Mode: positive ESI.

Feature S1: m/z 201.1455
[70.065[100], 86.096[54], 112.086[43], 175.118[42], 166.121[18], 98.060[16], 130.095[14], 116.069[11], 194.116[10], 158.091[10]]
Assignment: Unassigned. RT 186 s.

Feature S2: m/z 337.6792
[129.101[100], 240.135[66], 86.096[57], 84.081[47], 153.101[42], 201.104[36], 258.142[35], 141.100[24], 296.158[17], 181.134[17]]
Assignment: Low-mass fragments fit 86.096 C5H12N+, 84.081 C5H10N+. RT 177 s.

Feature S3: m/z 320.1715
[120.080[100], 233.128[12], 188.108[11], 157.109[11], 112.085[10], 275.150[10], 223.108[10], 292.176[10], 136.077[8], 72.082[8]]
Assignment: Precursor loses CH3NO to 275.150. RT 92 s.

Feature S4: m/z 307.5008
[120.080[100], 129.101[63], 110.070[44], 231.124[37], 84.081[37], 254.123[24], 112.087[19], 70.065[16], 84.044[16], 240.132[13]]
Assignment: Low-mass fragments fit 84.081 C5H10N+, 84.044 C4H6NO+, 70.065 C4H8N+. RT 189 s.

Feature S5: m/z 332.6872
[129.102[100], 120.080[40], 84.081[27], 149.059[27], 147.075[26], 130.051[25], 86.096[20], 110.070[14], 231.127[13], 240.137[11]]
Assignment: Low-mass fragments fit 110.070 C5H8N3+, 86.096 C5H12N+, 84.081 C5H10N+. RT 100 s.

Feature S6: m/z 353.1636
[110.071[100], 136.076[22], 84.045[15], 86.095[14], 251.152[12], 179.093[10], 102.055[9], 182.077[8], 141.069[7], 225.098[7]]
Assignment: Low-mass fragments fit 136.076 C8H10NO+, 110.071 C5H8N3+, 84.045 C4H6NO+. RT 117 s.

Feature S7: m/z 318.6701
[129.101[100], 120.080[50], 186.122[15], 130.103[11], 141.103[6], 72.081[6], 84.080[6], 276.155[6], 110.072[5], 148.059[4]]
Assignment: Low-mass fragments fit 84.080 C5H10N+, 72.081 C4H10N+. RT 161 s.

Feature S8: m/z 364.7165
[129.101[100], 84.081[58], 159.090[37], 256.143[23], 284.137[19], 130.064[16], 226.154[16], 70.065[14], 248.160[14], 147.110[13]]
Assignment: Low-mass fragments fit 130.064 C9H8N+, 84.081 C5H10N+, 70.065 C4H8N+. RT 183 s.

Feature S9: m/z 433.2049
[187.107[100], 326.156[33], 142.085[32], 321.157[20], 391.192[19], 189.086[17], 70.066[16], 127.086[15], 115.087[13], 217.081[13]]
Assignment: Precursor loses C2H2O to 391.192. Low-mass fragments fit 115.087 C5H11N2O+, 70.066 C4H8N+. RT 172 s.

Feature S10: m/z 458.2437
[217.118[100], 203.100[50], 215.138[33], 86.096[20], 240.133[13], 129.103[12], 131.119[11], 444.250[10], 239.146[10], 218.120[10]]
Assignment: Low-mass fragments fit 86.096 C5H12N+. RT 108 s.

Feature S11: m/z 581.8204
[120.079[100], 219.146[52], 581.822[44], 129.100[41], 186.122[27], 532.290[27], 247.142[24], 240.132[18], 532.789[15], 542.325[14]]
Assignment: Unassigned. RT 203 s.

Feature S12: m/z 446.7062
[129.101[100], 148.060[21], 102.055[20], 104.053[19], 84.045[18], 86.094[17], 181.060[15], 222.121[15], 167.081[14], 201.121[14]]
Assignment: Low-mass fragments fit 102.055 C4H8NO2+, 84.045 C4H6NO+. RT 167 s.

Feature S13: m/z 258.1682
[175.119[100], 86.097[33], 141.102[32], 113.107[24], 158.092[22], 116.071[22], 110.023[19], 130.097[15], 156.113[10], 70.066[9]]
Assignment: Tentative composition C13H24NO4+. The call may need more than this one scan. RT 118 s.

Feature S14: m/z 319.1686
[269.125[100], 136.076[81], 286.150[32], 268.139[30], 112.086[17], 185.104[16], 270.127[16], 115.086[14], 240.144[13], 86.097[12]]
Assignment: Low-mass fragments fit 115.086 C5H11N2O+, 112.086 C5H10N3+, 86.097 C5H12N+. RT 97 s.

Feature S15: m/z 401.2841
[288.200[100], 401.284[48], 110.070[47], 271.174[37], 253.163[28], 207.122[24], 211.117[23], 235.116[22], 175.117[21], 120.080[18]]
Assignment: No annotation. RT 190 s.

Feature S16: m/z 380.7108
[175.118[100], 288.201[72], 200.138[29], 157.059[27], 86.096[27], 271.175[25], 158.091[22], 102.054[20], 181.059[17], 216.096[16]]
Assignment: Low-mass fragments fit 102.054 C4H8NO2+, 86.096 C5H12N+. RT 179 s.

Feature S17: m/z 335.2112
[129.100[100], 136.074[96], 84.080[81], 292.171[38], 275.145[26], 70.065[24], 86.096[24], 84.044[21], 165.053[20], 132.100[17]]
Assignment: Low-mass fragments fit 86.096 C5H12N+, 84.080 C5H10N+, 70.065 C4H8N+. RT 195 s.

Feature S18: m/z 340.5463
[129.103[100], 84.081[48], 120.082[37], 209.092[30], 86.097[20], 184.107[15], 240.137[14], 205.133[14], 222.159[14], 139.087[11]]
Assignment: Low-mass fragments fit 139.087 C7H11N2O+, 86.097 C5H12N+, 84.081 C5H10N+. RT 131 s.

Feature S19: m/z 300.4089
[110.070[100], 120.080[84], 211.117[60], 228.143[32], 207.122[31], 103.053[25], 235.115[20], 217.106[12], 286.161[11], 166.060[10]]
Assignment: No annotation. RT 190 s.

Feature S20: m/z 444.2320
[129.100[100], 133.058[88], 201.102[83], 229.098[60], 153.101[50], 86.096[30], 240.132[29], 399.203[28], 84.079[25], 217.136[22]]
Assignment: Low-mass fragments fit 86.096 C5H12N+. RT 201 s.

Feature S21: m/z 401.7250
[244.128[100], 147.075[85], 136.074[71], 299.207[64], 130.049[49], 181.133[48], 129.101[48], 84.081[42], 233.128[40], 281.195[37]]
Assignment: Low-mass fragments fit 147.075 C5H11N2O3+, 130.049 C5H8NO3+, 84.081 C5H10N+. RT 174 s.

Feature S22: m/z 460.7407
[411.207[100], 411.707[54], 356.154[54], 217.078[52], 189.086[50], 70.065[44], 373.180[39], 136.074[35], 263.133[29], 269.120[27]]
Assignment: Low-mass fragments fit 70.065 C4H8N+. RT 196 s.

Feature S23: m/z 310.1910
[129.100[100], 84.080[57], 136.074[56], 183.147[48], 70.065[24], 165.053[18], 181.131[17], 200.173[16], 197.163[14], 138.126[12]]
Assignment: Low-mass fragments fit 84.080 C5H10N+, 70.065 C4H8N+. RT 199 s.

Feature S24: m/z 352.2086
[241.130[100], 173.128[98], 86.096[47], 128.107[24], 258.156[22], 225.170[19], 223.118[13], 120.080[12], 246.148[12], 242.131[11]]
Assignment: Low-mass fragments fit 86.096 C5H12N+. RT 106 s.

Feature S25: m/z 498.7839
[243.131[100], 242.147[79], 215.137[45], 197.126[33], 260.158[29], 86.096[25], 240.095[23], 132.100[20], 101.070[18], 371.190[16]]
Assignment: Low-mass fragments fit 86.096 C5H12N+. RT 197 s.

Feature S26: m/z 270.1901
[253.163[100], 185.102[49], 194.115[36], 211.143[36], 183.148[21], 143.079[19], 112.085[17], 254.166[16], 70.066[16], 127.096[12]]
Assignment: Precursor loses NH3 to 253.163. RT 187 s.

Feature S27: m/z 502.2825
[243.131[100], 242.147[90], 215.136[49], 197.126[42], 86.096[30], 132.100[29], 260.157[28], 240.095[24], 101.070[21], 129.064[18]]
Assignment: Low-mass fragments fit 101.070 C4H9N2O+, 86.096 C5H12N+. RT 197 s.

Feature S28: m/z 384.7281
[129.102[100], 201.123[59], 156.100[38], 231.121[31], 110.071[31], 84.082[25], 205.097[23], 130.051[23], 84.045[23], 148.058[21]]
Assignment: Low-mass fragments fit 130.051 C5H8NO3+, 84.045 C4H6NO+. RT 128 s.

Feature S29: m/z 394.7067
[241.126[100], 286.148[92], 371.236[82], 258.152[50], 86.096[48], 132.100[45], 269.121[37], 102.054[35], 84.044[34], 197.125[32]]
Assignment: Low-mass fragments fit 86.096 C5H12N+, 84.044 C4H6NO+. RT 202 s.

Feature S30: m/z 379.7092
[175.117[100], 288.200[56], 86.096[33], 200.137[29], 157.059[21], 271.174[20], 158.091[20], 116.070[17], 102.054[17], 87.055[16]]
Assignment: Low-mass fragments fit 116.070 C5H10NO2+, 102.054 C4H8NO2+, 86.096 C5H12N+. RT 180 s.

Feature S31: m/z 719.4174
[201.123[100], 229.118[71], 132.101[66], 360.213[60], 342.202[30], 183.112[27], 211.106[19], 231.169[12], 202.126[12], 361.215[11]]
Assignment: Fragments: 360.213 C16H30N3O6+, 229.118 C10H17N2O4+, 201.123 C9H17N2O3+, 132.101 C6H14NO2+. Tentative composition C32H59N6O12+. (p = 0.61). RT 155 s.

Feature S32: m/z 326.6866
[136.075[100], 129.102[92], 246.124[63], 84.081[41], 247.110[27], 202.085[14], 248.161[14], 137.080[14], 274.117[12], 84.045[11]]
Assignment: Low-mass fragments fit 84.081 C5H10N+, 84.045 C4H6NO+. RT 110 s.

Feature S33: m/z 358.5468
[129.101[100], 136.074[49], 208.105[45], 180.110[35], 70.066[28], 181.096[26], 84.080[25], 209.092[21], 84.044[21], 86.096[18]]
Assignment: Low-mass fragments fit 86.096 C5H12N+, 84.080 C5H10N+, 84.044 C4H6NO+. RT 198 s.

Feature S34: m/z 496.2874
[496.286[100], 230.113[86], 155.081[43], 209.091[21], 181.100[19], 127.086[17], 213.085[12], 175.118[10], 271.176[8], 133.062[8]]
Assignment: Ion C22H38N7O6+, likely [M+H]+ of C22H37N7O6; structure open. Class: Polypeptides. (p = 0.85). RT 145 s.

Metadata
Source given for the study: food metagenome
Instrument: maXis
Study design: Global FoodOmics survey of thousands of food and beverage samples, ethanol-extracted and profiled by untargeted LC-MS/MS. It includes a cider fermentation time series of apple juice and skin sampled over fermentation days across orchards and apple varieties.
Extract: ethanol-water
Method: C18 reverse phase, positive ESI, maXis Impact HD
Material: food
Project: GFOP - Food - Plate1-26;28
